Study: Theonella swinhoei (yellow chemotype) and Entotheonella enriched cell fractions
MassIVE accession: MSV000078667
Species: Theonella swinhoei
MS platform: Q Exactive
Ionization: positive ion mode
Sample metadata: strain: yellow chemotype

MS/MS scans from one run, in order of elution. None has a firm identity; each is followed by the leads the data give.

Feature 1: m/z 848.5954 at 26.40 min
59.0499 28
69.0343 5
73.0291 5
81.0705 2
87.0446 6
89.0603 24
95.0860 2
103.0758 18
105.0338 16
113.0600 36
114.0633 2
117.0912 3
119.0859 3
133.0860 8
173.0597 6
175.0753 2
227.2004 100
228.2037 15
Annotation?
Likely CCCCCCCCCCCC(=O)OCCOCCOCCOCCOCCOCCOCCOCCOCCOCCOCCOCCOCCOCCOC or a close isomer (C41H82O16, [M+NH4]+). Estimated probability 0.74.
Chance of each structure for C41H82O16 [M+NH4]+: CCCCCCCCCCCC(=O)OCCOCCOCCOCCOCCOCCOCCOCCOCCOCCOCCOCCOCCOCCOC, p=0.74; something else, p=0.26
Assigned peaks: 59.0499 = C3H7O+; 69.0343 = C4H5O+; 73.0291 = C3H5O2+; 87.0446 = C4H7O2+; 89.0603 = C4H9O2+; 103.0758 = C5H11O2+; 105.0338 = C7H5O+; 113.0600 = C6H9O2+; 227.2004 = C14H27O2+

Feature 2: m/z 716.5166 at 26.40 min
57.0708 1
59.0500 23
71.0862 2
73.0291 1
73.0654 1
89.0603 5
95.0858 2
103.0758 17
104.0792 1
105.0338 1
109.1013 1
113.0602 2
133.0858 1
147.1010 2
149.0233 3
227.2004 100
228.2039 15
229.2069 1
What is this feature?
[M+NH4]+ of C35H70O13; a weak lead is CCCCCCCCCCCC(=O)OCCOCCOCCOCCOCCOCCOCCOCCOCCOCCOCCOC or something close to it. Estimated probability 0.64.
Chance of each structure for C35H70O13 [M+NH4]+: CCCCCCCCCCCC(=O)OCCOCCOCCOCCOCCOCCOCCOCCOCCOCCOCCOC, p=0.64; something else, p=0.36
Assigned peaks: 59.0500 = C3H7O+; 89.0603 = C4H9O2+; 103.0758 = C5H11O2+; 227.2004 = C14H27O2+

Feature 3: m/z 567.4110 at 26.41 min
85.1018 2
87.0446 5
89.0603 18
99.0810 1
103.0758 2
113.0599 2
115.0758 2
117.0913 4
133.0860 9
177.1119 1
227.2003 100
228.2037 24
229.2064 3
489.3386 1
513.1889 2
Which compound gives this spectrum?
Tentative composition C29H59O10+. Estimated probability 0.58.
Chance of each structure for C29H58O10 [M+H]+: CCCCCCCCCCCC(=O)OCCOCCOCCOCCOCCOCCOCCOCCOC, p=0.32; something else, p=0.68
Assigned peaks: 87.0446 = C4H7O2+; 89.0603 = C4H9O2+; 227.2003 = C14H27O2+
